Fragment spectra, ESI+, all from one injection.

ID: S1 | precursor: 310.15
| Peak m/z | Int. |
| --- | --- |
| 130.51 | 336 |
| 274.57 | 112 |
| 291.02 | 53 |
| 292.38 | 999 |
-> Ion formula probably C12H24NO8+. The call may need more than this one scan. Eluted at 3.3 min. Energy setting: 35.

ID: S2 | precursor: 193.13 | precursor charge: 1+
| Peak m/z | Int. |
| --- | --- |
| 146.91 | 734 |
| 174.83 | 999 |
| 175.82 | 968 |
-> Ion formula probably C11H17N2O+. The call may need more than this one scan. Eluted at 5.6 min. Energy setting: 35.

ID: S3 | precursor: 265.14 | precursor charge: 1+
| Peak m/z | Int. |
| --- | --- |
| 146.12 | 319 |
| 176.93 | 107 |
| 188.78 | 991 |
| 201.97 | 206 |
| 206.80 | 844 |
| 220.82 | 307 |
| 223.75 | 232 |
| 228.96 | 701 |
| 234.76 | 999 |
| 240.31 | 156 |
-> Ion formula probably C15H21O4+. The call may need more than this one scan. Eluted at 9.0 min. Energy setting: 35.

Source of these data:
Study organism: Solanum lycopersicum
MS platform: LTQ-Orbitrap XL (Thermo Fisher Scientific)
Sample metadata: tissue: fruit; dev stage: stage 3 fruit; organism: Solanum lycopersicum; ecotype: Micro-Tom; cultivar: Micro-Tom
Study: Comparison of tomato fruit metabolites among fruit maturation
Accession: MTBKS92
